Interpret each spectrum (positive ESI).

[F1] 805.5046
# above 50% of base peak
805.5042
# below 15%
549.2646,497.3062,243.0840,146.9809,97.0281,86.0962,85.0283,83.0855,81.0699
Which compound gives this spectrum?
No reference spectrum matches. No confident formula. Low-mass fragments fit 97.0281 C5H5O2+, 86.0962 C5H12N+, 85.0283 C4H5O2+, 83.0855 C6H11+, 81.0699 C6H9+. Commonly read as 86.0962 (leucine or isoleucine immonium), though other structures fit. Eluted at 11.2 min.

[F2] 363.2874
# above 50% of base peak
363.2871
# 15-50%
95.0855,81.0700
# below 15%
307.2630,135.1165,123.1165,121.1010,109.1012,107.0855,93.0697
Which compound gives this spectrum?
Best ion formula, uncertain: C21H40NaO3+. This ion alone may not settle the call. Eluted at 8.7 min.
Peak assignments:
  81.0700 C6H9+
  93.0697 C7H9+
  95.0855 C7H11+
  107.0855 C8H11+
  109.1012 C8H13+
  307.2630 C20H35O2+ loss of CH5NaO
  363.2871 C21H40NaO3+ (precursor)

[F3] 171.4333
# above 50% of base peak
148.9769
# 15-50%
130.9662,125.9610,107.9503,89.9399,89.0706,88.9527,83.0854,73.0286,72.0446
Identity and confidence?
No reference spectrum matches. No confident formula. Eluted at 9.0 min.

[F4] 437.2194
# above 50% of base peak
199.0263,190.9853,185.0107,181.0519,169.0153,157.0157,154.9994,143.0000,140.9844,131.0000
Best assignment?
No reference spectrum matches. No confident formula. Eluted at 9.1 min.

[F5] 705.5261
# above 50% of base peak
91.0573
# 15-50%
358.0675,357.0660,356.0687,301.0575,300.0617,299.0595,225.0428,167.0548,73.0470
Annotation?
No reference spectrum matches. No confident formula. Eluted at 12.2 min.

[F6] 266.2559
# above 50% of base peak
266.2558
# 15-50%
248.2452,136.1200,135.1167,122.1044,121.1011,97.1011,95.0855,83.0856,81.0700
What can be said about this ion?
The ion is C18H33O+. Class: Fatty Acyls. What was isolated is the M+1 isotope of that ion. Eluted at 8.9 min.

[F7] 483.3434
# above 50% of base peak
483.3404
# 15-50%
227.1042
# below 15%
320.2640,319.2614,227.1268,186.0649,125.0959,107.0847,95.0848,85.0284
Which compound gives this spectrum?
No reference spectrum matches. Formula candidates: C29H48NaO4+ (score 0.20, explains 69%). Low-mass fragments fit 125.0959 C8H13O+, 85.0284 C4H5O2+. Eluted at 10.2 min.

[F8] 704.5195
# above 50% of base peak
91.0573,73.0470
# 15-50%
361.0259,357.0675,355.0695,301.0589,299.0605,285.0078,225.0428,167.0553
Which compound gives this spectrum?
Best ion formula, uncertain: C38H75NO8P+. A better scan would help confirm this. Eluted at 12.3 min.

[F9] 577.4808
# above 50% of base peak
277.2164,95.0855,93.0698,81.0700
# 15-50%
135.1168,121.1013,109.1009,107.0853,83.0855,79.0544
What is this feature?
Best ion formula, uncertain: C36H65O5+. This ion alone may not settle the call. Eluted at 11.7 min.
Peak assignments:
  79.0544 C6H7+
  81.0700 C6H9+
  83.0855 C6H11+
  93.0698 C7H9+
  95.0855 C7H11+
  107.0853 C8H11+
  109.1009 C8H13+
  277.2164 C18H29O2+

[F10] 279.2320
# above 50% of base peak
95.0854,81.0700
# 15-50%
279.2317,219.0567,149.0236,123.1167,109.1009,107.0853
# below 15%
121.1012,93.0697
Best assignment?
Likely the lipid FA 18:3 (C18H30O2, [M+H]+). Eluted at 11.5 min.
Peak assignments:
  81.0700 C6H9+
  93.0697 C7H9+
  95.0854 C7H11+
  107.0853 C8H11+
  109.1009 C8H13+
  279.2317 C18H31O2+ (precursor)

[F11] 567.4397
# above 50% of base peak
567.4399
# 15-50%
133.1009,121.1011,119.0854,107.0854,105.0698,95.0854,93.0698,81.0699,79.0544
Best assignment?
Best ion formula, uncertain: C37H59O4+. Eluted at 11.7 min.
Peak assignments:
  79.0544 C6H7+
  81.0699 C6H9+
  93.0698 C7H9+
  95.0854 C7H11+
  105.0698 C8H9+
  107.0854 C8H11+
  119.0854 C9H11+
  567.4399 C37H59O4+ (precursor)

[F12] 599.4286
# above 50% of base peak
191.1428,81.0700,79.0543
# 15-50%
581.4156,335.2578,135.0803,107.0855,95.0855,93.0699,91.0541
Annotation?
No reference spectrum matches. Formula candidates: C37H59O6+ (score 0.55, explains 95%); C35H60NaO6+ (score 0.38, explains 100%). Assuming C37H59O6+: fragment formulas: 335.2578 C21H35O3+, 191.1428 C13H19O+, 135.0803 C9H11O+, 107.0855 C8H11+, 95.0855 C7H11+, 93.0699 C7H9+, 91.0541 C7H7+, 81.0700 C6H9+, 79.0543 C6H7+. Eluted at 9.5 min.

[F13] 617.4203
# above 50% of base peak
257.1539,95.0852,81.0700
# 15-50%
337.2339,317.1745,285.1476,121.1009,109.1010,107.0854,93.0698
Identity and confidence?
Best ion formula, uncertain: C40H57O5+. A better scan would help confirm this. Eluted at 12.0 min.
Peak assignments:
  81.0700 C6H9+
  93.0698 C7H9+
  95.0852 C7H11+
  107.0854 C8H11+
  109.1010 C8H13+
  257.1539 C17H21O2+
  285.1476 C18H21O3+
  317.1745 C19H25O4+

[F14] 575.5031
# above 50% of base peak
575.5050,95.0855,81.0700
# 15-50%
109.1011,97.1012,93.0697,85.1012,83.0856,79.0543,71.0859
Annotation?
Best ion formula, uncertain: C37H67O4+. This spectrum alone may not be enough to confirm it. Eluted at 11.9 min.
Peak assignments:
  71.0859 C5H11+
  79.0543 C6H7+
  81.0700 C6H9+
  83.0856 C6H11+
  85.1012 C6H13+
  93.0697 C7H9+
  95.0855 C7H11+
  97.1012 C7H13+
  109.1011 C8H13+
  575.5050 C37H67O4+ (precursor)

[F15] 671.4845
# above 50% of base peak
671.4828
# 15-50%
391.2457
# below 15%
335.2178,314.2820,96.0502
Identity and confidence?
Best ion formula, uncertain: C39H68NaO7+. Eluted at 12.1 min.
Peak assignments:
  335.2178 C18H32NaO4+
  391.2457 C21H36NaO5+
  671.4828 C39H68NaO7+ (precursor)
Structure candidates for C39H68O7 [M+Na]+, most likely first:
  Uvaricin, CCCCCCCCCCC(OC(C)=O)C1CCC(C2CCC(C(O)CCCCCCCCCCCCC3=CC(C)OC3=O)O2)O1: 0.32
  none of these: 0.68

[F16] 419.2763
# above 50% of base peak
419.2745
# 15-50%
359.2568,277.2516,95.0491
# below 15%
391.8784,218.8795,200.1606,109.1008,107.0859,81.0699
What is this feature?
Best ion formula, uncertain: C23H40NaO5+. This ion alone may not settle the call. Eluted at 10.6 min.
Peak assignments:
  81.0699 C6H9+
  95.0491 C6H7O+
  107.0859 C8H11+
  109.1008 C8H13+
  277.2516 C19H33O+
  359.2568 C23H35O3+ loss of H5NaO2
  419.2745 C23H40NaO5+ (precursor)

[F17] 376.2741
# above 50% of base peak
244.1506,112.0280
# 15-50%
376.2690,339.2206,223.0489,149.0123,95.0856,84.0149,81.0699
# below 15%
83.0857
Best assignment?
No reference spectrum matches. No confident formula. Low-mass fragments fit 95.0856 C7H11+, 83.0857 C6H11+, 81.0699 C6H9+. Eluted at 8.7 min.

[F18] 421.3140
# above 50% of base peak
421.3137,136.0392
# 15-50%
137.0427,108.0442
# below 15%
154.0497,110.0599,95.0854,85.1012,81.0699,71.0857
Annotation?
Likely 2-hydroxy-5-(octadecanoylamino)benzoic acid, CCCCCCCCCCCCCCCCCC(=O)Nc1ccc(O)c(C(=O)O)c1 or a close isomer (C25H41NO4, [M+H]+). What was isolated is the M+1 isotope of that ion. Eluted at 10.7 min.

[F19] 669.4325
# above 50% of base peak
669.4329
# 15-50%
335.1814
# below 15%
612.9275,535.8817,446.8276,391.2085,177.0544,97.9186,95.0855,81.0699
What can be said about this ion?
Ion C38H62NaO8+, likely [M+Na]+ of C38H62O8; structure open. This ion alone may not settle the call. Eluted at 10.5 min.
Peak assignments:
  81.0699 C6H9+
  95.0855 C7H11+
  177.0544 C10H9O3+
  335.1814 C17H28NaO5+
  391.2085 C20H32NaO6+
  669.4329 C38H62NaO8+ (precursor)

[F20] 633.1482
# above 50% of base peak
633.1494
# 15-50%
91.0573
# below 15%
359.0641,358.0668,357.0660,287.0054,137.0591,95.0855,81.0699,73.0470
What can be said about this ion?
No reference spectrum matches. No confident formula. Low-mass fragments fit 95.0855 C7H11+, 81.0699 C6H9+. Eluted at 11.2 min.

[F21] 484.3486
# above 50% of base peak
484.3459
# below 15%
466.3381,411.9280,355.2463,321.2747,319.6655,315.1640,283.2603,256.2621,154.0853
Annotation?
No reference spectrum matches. No confident formula. Losses from the precursor: H2O to 466.3381. Eluted at 9.3 min.

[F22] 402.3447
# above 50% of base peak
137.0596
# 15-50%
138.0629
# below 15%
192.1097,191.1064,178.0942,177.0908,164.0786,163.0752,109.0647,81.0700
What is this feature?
The ion is C27H45O2+. What was isolated is the M+1 isotope of that ion. Eluted at 9.6 min.

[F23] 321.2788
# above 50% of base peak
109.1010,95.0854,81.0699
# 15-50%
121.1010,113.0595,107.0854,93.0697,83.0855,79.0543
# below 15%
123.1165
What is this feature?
A weak lead: FA 20:2;O methyl ester, C21H38O3, [M+H-H2O]+. Eluted at 9.8 min.
Peak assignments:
  79.0543 C6H7+
  81.0699 C6H9+
  83.0855 C6H11+
  93.0697 C7H9+
  95.0854 C7H11+
  107.0854 C8H11+
  109.1010 C8H13+
  113.0595 C6H9O2+

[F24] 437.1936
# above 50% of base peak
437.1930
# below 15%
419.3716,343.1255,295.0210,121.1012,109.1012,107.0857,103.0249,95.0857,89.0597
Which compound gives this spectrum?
Best ion formula, uncertain: C24H30NaO6+. Eluted at 10.6 min.
Peak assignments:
  95.0857 C7H11+
  107.0857 C8H11+
  109.1012 C8H13+
  295.0210 C14H8NaO6+
  437.1930 C24H30NaO6+ (precursor)

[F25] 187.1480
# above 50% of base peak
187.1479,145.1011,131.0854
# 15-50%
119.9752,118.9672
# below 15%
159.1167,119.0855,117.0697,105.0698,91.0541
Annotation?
Best ion formula, uncertain: C14H19+. Eluted at 9.0 min.
Peak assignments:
  91.0541 C7H7+ loss of C7H12
  105.0698 C8H9+ loss of C6H10
  117.0697 C9H9+ loss of C5H10
  119.0855 C9H11+ loss of C5H8
  131.0854 C10H11+ loss of C4H8
  145.1011 C11H13+ loss of C3H6
  159.1167 C12H15+ loss of C2H4
  187.1479 C14H19+ (precursor)

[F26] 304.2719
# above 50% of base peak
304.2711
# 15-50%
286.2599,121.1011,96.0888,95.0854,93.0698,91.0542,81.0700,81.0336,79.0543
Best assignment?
Best ion formula, uncertain: C21H35O+. What was isolated is the M+1 isotope of that ion. Eluted at 10.6 min.

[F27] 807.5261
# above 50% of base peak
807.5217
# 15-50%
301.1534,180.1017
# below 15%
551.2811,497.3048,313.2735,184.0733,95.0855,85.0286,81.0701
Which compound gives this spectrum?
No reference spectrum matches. No confident formula. Low-mass fragments fit 95.0855 C7H11+, 85.0286 C4H5O2+, 81.0701 C6H9+. Eluted at 10.8 min.

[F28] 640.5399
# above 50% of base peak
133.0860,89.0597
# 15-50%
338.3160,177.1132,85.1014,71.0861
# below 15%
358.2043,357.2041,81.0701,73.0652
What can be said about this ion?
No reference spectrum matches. No confident formula. Low-mass fragments fit 89.0597 C4H9O2+, 85.1014 C6H13+, 81.0701 C6H9+, 73.0652 C4H9O+. Commonly read as 89.0597 (polyethylene glycol unit), though other structures fit. Eluted at 11.9 min.

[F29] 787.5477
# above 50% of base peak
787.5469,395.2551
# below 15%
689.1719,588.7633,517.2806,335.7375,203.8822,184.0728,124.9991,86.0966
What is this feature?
Best ion formula, uncertain: C48H76NaO7+. This ion alone may not settle the call. Eluted at 10.3 min.
Peak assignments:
  184.0728 C9H12O4+•
  395.2551 C24H36NaO3+
  787.5469 C48H76NaO7+ (precursor)

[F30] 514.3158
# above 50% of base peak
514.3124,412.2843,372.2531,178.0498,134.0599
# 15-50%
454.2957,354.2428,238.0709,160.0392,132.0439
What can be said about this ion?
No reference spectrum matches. Formula candidates: C30H44NO6+ (score 0.90, explains 97%). Assuming C30H44NO6+: fragments: 454.2957 C28H40NO4+, 412.2843 C26H38NO3+, 372.2531 C23H34NO3+, 354.2428 C23H32NO2+, 238.0709 C11H12NO5+, 178.0498 C9H8NO3+, 160.0392 C9H6NO2+, 134.0599 C8H8NO+, 132.0439 C8H6NO+. Losses from the precursor: C2H4O2 to 454.2957. Eluted at 8.7 min.

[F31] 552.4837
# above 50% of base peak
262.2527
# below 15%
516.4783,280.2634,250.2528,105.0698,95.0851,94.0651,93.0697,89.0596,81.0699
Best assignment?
The ion is C30H66NO7+. Class: Organooxygen compounds. A better scan would help confirm this. Eluted at 12.0 min.
Peak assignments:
  81.0699 C6H9+
  93.0697 C7H9+
  95.0851 C7H11+
  105.0698 C8H9+
  250.2528 C17H32N+
  262.2527 C18H32N+
  280.2634 C18H34NO+

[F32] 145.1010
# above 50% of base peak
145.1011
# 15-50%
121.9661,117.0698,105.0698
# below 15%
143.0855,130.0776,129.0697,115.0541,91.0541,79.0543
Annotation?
The ion is C11H13+. Eluted at 9.1 min.
Peak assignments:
  79.0543 C6H7+ loss of C5H6
  91.0541 C7H7+ loss of C4H6
  105.0698 C8H9+ loss of C3H4
  115.0541 C9H7+ loss of C2H6
  117.0698 C9H9+ loss of C2H4
  129.0697 C10H9+ loss of CH4
  130.0776 C10H10+•
  145.1011 C11H13+ (precursor)

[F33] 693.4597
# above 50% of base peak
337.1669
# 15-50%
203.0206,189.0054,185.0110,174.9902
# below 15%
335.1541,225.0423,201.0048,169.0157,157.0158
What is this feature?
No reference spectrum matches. Formula candidates: C38H66N2O7P+ (score 0.26, explains 93%). Eluted at 8.9 min.

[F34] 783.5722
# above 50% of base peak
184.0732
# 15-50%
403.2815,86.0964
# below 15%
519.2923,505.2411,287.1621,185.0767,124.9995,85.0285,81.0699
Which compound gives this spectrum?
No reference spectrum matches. No confident formula. Low-mass fragments fit 86.0964 C5H12N+, 85.0285 C4H5O2+, 81.0699 C6H9+. Eluted at 9.6 min.

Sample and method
The study covers: Homo sapiens, Solanum lycopersicum
Mass spectrometer: Q Exactive
This injection: material: mixture of extracts; group: mixture percent fecal 1_fecal 2_tomato_serum: 40_20_20_20; extract: 70/30 methanol/water, SPE; method: C18-RTshift chromatography, positive mode, Q Exactive
Study: Gradient benchmark dataset for ordination methods (q-Orbitrap data only)
